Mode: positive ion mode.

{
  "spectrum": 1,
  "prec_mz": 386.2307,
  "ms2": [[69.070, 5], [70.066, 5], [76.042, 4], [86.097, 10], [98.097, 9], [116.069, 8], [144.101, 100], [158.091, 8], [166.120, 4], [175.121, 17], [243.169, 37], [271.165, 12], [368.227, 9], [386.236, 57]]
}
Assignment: Fragments with one fitting formula: 98.097 C6H12N+, 86.097 C5H12N+, 70.066 C4H8N+. No confident formula. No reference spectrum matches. RT = 303 s

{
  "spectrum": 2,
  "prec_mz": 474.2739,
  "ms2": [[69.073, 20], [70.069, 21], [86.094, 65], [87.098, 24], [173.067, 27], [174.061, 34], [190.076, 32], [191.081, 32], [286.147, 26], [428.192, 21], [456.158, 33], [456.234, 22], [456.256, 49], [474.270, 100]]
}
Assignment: No confident formula. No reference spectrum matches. RT = 306 s

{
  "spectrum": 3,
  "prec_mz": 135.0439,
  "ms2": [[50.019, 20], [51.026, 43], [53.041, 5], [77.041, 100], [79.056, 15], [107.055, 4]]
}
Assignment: Ion formula probably C8H7O2+. Possibly formed in the source. Some main peaks are unassigned, so the spectrum may be mixed. RT = 302 s

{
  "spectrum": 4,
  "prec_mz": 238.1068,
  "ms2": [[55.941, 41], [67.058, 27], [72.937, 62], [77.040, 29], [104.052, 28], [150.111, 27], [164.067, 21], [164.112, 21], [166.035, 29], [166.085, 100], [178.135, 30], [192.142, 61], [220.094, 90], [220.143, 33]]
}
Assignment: Likely formula C12H15NO4 ([M+H]+, ion C12H16NO4+). RT = 305 s

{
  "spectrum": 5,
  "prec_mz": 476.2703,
  "ms2": [[86.097, 82, "C5H12N+"], [143.120, 34], [171.113, 45, "C8H15N2O2+"], [175.071, 15, "C6H11N2O4+"], [193.075, 23, "C10H11NO3+•"], [193.083, 22, "C6H13N2O5+"], [201.120, 23], [258.139, 20], [284.200, 42], [306.159, 20], [353.223, 28], [371.220, 16, "C18H31N2O6+"], [458.256, 17], [476.269, 100, "precursor"]]
}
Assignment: Ion formula probably C20H38N5O8+. Estimated probability 0.54. RT = 301 s.
Candidates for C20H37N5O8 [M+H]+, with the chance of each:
- CCC(C)C(N)C(=O)NC(CC(C)C)C(=O)NCC(=O)NC(CO)C(=O)NC(CO)C(=O)O (13%)
- CCC(C)C(N)C(=O)NCC(=O)NC(CC(C)C)C(=O)NC(CO)C(=O)NC(CO)C(=O)O (in silico) (5%)
- CCC(C)C(NC(=O)CNC(=O)C(N)CC(C)C)C(=O)NC(CO)C(=O)NC(CO)C(=O)O (in silico) (4%)
- not listed (78%)

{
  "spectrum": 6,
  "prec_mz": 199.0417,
  "ms2": [[50.018, 4], [51.026, 14], [53.042, 4], [70.067, 4], [77.040, 100, "C6H5+"], [79.056, 53], [107.047, 12], [135.043, 28, "C8H7O2+ (CH4OS lost)"]]
}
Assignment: Ion formula probably C9H11O3S+. This spectrum alone may not be enough to confirm it. Estimated probability 0.61. RT = 303 s.
Candidates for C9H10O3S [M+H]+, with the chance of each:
- 2-(methylsulfinylmethyl)benzoic acid, CS(=O)Cc1ccccc1C(=O)O (11%)
- not listed (89%)

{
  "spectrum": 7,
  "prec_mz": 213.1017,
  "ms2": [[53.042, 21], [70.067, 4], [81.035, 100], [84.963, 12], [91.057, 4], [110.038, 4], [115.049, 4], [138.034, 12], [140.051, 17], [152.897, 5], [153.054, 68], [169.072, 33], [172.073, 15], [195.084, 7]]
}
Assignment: Ion formula probably C13H13N2O+. This spectrum alone may not be enough to confirm it. Some main peaks are unassigned, so the spectrum may be mixed. RT = 302 s

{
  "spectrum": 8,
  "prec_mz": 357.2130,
  "ms2": [[70.067, 33], [72.083, 23], [86.099, 15], [125.073, 22], [144.101, 100, "C7H14NO2+"], [169.093, 19], [180.059, 11], [196.062, 30, "C9H10NO4+"], [197.089, 15, "C4H13N4O5+"], [199.108, 17, "C9H15N2O3+"], [214.123, 12, "C14H16NO+"], [224.087, 49], [241.114, 15], [340.198, 15]]
}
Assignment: Likely formula C16H28N4O5 ([M+H]+, ion C16H29N4O5+). Estimated probability 0.74. RT = 303 s.
Candidates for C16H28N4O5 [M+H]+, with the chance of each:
- CCOC(=O)C1CCCN1C(=O)C(CC(N)=O)NC(=O)C(N)C(C)C (in silico) (11%)
- not listed (89%)

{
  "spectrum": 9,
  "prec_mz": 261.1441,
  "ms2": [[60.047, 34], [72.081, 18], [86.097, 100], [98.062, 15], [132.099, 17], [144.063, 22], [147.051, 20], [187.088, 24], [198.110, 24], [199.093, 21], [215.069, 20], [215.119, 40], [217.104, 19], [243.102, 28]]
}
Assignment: Ion formula probably C11H21N2O5+. RT = 304 s

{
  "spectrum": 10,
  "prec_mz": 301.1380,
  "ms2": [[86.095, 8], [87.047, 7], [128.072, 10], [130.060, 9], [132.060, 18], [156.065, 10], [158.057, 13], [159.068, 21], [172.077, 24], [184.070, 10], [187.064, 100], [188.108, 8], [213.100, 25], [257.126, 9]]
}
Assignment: Tentative formulas, best first: C13H21N2O6+ (61% of fragment height). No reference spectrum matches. RT = 304 s

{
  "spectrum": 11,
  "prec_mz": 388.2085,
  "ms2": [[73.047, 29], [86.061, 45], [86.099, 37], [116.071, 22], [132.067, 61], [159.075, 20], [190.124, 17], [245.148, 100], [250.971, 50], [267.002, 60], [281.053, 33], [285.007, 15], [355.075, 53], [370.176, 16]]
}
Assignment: Fragments with one fitting formula: 132.067 C5H10NO3+, 116.071 C5H10NO2+, 86.061 C4H8NO+. No confident formula. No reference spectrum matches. RT = 304 s

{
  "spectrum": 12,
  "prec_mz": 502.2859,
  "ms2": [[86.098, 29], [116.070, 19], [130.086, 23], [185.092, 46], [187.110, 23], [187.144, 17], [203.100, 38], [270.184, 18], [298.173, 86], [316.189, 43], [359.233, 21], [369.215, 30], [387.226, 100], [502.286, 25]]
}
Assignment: Fragments with one fitting formula: 116.070 C5H10NO2+, 86.098 C5H12N+. Commonly read as 86.098 (leucine or isoleucine immonium), though other structures fit. No confident formula. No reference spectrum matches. RT = 303 s

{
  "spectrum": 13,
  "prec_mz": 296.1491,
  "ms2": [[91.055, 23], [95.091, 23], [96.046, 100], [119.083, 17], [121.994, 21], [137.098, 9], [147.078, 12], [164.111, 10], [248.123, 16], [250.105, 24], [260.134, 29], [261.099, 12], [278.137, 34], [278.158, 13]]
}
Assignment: Fragments with one fitting formula: 96.046 C5H6NO+, 91.055 C7H7+. Commonly read as 91.055 (benzyl or tropylium), though other structures fit. No confident formula. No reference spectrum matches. RT = 305 s

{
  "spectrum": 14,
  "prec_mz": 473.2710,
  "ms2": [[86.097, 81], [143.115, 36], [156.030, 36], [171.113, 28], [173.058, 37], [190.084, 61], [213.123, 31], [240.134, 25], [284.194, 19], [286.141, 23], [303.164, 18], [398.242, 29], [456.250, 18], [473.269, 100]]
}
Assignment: Neutral losses: C2H5NO2 to 398.242. Fragments with one fitting formula: 86.097 C5H12N+. Commonly read as 86.097 (leucine or isoleucine immonium), though other structures fit. No confident formula. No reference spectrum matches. RT = 304 s

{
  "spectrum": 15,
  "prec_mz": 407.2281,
  "ms2": [[84.044, 20, "C4H6NO+"], [86.098, 23, "C5H12N+"], [101.071, 5, "C4H9N2O+"], [103.054, 7, "C8H7+"], [120.080, 100, "C8H10N+"], [130.050, 54, "C5H8NO3+"], [147.076, 68, "C5H11N2O3+"], [214.052, 6, "C12H8NO3+"], [233.165, 59, "C14H21N2O+"], [243.137, 4], [260.154, 9], [260.167, 8], [261.163, 13], [297.053, 13]]
}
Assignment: Tentatively Phe-Leu-Gln, CC(C)CC(NC(=O)C(N)Cc1ccccc1)C(=O)NC(CCC(N)=O)C(=O)O or a related isomer (C20H30N4O5, [M+H]+). Estimated probability 0.53. RT = 303 s.
Candidates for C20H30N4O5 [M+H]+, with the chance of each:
- Phe-Leu-Gln, CC(C)CC(NC(=O)C(N)Cc1ccccc1)C(=O)NC(CCC(N)=O)C(=O)O (41%)
- Phe-Ile-Gln, CCC(C)C(NC(=O)C(N)Cc1ccccc1)C(=O)NC(CCC(N)=O)C(=O)O (8%)
- not listed (51%)

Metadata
Source given for the study: vinegar
MS platform: Agilent 5977B,  TripleTOF5600
Material: commercial vinegar
Study: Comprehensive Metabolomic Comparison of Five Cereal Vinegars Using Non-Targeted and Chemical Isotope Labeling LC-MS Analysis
Tags: GC-MS, LC-MS
